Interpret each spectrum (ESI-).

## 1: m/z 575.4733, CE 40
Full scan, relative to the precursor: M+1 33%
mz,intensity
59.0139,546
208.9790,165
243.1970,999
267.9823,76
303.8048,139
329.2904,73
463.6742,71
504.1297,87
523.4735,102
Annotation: Formula candidates: C33H67O5S- 0.09. tR 9.0 min.

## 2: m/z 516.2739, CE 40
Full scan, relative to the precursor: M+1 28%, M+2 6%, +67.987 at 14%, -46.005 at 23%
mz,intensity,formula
78.9591,575,O3P-
140.0122,260,C2H7NO4P-
142.9020,162,
153.1101,158,
177.1639,154,
193.7887,190,
196.0384,359,C5H11NO5P-
208.9795,290,
246.1752,156,
275.3297,181,
301.2184,231,C20H29O2-
303.7956,330,
319.2288,853,C20H31O3-
335.1034,168,
367.1165,155,
390.8264,149,
469.0254,171,
516.2734,999,precursor
Annotation: Ion formula probably C25H43NO8P-. (p = 0.65). tR 8.8 min.

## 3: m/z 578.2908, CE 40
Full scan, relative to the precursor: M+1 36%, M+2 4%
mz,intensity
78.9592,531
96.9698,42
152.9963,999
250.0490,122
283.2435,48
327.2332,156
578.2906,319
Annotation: Formula candidates: C30H45NO8P- 0.81. Top candidate: [M-H]- of C30H46NO8P. Under C30H45NO8P-: peaks explained: 327.2332 C22H31O2-, 283.2435 C21H31-, 250.0490 C8H13NO6P-, 152.9963 C3H6O5P-, 96.9698 H2O4P-, 78.9592 O3P-. tR 9.6 min.

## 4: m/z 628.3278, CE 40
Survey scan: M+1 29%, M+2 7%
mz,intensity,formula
78.9592,554,O3P-
96.9697,71,H2O4P-
152.9963,999,C3H6O5P-
303.7959,57,
324.0862,199,C11H19NO8P-
628.3286,397,precursor
Annotation: Ion formula probably C31H51NO10P-. (p = 0.51). tR 9.6 min.
Candidates for C31H52NO10P [M-H]-, with the chance of each: CCCCCC=CCC=CCC=CCC=CCCCC(=O)OCC(O)COP(=O)(O)OCC(NC(=O)CCCC)C(=O)O, p=13%; CCCCCC=CCC=CCC=CCC=CCCCCCC(=O)OCC(O)COP(=O)(O)OCC(NC(=O)CC)C(=O)O, p=4%; something else, p=83%

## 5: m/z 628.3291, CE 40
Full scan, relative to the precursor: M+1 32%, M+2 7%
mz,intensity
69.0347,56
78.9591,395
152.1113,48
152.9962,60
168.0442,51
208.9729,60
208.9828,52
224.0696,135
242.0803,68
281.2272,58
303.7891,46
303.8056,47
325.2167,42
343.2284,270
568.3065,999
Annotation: Formula candidates: C31H51NO10P- 0.39. Neutral losses: C2H4O2 to 568.3065. tR 8.8 min.

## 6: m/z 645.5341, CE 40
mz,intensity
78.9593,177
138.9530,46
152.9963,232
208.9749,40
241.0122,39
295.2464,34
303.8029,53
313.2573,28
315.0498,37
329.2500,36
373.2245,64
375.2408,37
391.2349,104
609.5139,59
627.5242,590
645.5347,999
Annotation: Likely inorganic or metal-containing ion. (p = 0.80) The spectrum may be mixed. tR 9.6 min.

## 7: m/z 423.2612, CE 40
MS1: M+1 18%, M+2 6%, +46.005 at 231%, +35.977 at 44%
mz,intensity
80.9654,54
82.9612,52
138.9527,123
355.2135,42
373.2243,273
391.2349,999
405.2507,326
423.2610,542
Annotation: Formula candidates: C20H39O9- 0.83; C21H35N4O5- 0.11. Top candidate: [M-H]- of C20H40O9. Under C20H39O9-: fragments: 405.2507 C20H37O8-, 391.2349 C19H35O8-, 373.2243 C19H33O7-, 355.2135 C19H31O6-. Neutral losses: H2O to 405.2507, CH4O to 391.2349. tR 9.3 min.

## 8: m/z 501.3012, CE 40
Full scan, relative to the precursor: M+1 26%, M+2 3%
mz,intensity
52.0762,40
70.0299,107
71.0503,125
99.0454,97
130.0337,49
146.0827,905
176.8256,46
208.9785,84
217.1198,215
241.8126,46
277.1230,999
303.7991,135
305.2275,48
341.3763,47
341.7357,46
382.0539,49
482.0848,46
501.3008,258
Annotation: Formula candidates: C25H45N2O6S- 0.81. Top candidate: [M-H]- of C25H46N2O6S. Under C25H45N2O6S-: peaks explained: 277.1230 C11H21N2O4S-, 217.1198 C9H17N2O4-, 146.0827 C6H12NO3-, 130.0337 C5H8NOS-, 99.0454 C5H7O2-, 71.0503 C4H7O-, 70.0299 C3H4NO-. tR 8.8 min.

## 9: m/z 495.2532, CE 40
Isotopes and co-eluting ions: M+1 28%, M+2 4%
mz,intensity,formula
59.0138,99,C2H3O2-
78.9592,176,O3P-
110.9855,133,CH4O4P-
167.0119,64,C4H8O5P-
185.0224,183,C4H10O6P-
229.1967,66,C17H25-
283.2434,397,C21H31-
303.8011,55,
327.2335,999,C22H31O2-
495.2507,74,precursor
Annotation: Ion formula probably C26H40O7P-. Another ion of the same compound would help confirm this. (p = 0.57). tR 9.6 min.

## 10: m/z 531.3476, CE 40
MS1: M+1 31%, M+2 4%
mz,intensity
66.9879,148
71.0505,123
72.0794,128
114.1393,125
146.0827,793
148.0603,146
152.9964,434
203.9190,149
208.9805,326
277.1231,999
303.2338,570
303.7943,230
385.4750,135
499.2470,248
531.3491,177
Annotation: Unassigned. tR 9.6 min.

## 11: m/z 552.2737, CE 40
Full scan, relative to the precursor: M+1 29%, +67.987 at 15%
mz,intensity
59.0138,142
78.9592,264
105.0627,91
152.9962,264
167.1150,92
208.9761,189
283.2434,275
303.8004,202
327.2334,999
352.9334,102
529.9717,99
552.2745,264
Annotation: No annotation. tR 9.5 min.

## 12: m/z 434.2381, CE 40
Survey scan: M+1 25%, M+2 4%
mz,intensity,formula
79.9575,740,
80.9653,132,HO3S-
106.9811,180,C2H3O3S-
124.0077,199,C2H6NO3S-
434.2379,999,precursor
Annotation: A weak lead: FA 22:6 amide of taurine, C24H37NO4S, [M-H]-. (p = 0.78). tR 9.5 min.

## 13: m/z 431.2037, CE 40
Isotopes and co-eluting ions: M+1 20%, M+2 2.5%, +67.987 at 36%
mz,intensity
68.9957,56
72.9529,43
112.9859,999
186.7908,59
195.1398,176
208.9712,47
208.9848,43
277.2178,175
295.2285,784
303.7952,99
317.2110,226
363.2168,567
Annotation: Reads as magnesium adduct ion (MgC15H36N2O8Cl-). (p = 0.53). tR 8.9 min.

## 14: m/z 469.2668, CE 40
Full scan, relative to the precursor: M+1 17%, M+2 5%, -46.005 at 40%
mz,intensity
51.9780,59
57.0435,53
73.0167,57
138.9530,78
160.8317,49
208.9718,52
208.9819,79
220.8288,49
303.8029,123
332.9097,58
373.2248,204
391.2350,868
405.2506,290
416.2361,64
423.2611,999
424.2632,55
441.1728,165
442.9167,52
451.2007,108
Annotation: Formula candidates: C21H41O11- 0.81. Under C21H41O11-: peaks explained: 423.2611 C20H39O9-, 405.2506 C20H37O8-, 391.2350 C19H35O8-, 373.2248 C19H33O7-. Neutral losses: CH2O2 to 423.2611, CH2O2 + H2O to 405.2506. tR 8.9 min.

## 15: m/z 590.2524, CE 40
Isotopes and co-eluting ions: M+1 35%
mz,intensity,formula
67.0809,47,
77.0051,51,
78.9592,798,O3P-
88.9028,62,
108.9760,52,
118.9724,46,
127.1123,57,C8H15O-
152.9963,999,
262.0108,58,C6H10NNaO7P-
280.0204,68,C6H12NNaO8P-
292.6975,52,
303.7896,94,
303.8100,114,
432.5035,52,
470.7454,54,
473.1489,66,
503.2176,78,
590.2509,347,precursor
Annotation: A weak lead: LPS 22:6, C28H44NO9P, [M+Na-2H]-. Another ion of the same compound would help confirm this. (p = 0.51). tR 9.6 min.

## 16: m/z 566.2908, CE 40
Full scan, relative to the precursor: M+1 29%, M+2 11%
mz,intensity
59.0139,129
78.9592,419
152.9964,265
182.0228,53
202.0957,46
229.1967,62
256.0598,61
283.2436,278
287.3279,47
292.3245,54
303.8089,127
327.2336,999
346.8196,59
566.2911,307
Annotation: Formula candidates: C29H45NO8P- 0.88. Top candidate: [M-H]- of C29H46NO8P. Under C29H45NO8P-: fragments: 327.2336 C22H31O2-, 283.2436 C21H31-, 256.0598 C7H15NO7P-, 229.1967 C17H25-, 182.0228 C4H9NO5P-, 152.9964 C3H6O5P-, 78.9592 O3P-, 59.0139 C2H3O2-. tR 9.5 min.

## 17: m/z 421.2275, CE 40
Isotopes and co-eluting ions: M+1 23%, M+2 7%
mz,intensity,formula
80.9653,999,HO3S-
89.0247,184,C3H5O3-
375.2759,58,
421.2273,298,precursor
Annotation: Tentatively Docusate, CCCCC(CC)COC(=O)CC(C(=O)OCC(CC)CCCC)S(=O)(=O)O (C20H38O7S, [M-H]-). Likely class: Fatty Acyls. (p = 0.56). tR 9.4 min.
Candidates for C20H38O7S [M-H]-, with the chance of each: Docusate, CCCCC(CC)COC(=O)CC(C(=O)OCC(CC)CCCC)S(=O)(=O)O, p=56%; 1,4-dioctoxy-1,4-dioxobutane-2-sulfonic acid, CCCCCCCCOC(=O)CC(C(=O)OCCCCCCCC)S(=O)(=O)O, p=11%; 1,4-di(octan-3-yloxy)-1,4-dioxobutane-2-sulfonic acid, CCCCCC(CC)OC(=O)CC(C(=O)OC(CC)CCCCC)S(=O)(=O)O, p=3%; something else, p=30%

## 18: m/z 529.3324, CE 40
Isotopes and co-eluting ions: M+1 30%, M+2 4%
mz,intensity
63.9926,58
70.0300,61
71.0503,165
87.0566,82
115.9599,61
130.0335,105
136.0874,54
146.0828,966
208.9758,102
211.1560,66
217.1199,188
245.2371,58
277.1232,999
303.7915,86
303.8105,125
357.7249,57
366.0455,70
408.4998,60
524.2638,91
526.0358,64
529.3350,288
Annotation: Not annotated. tR 9.3 min.

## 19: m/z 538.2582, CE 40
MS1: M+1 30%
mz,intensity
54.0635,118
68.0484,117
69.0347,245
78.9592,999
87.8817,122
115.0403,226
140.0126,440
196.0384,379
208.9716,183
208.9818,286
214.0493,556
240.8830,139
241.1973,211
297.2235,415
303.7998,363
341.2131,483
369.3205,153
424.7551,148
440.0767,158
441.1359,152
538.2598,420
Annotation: Not annotated. tR 9.3 min.

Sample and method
Species: Homo sapiens
Instrument: Thermo Q Exactive HF-X Orbitrap
Sample: material: monocytes (cultured cells); treatment: untreated control; method: reversed phase C18, negative mode; chromatography: Reversed phase; ACQUITY UPLC BEH C18 (100 x 2.1mm,1.7um); sample source: Cultured cells
Title: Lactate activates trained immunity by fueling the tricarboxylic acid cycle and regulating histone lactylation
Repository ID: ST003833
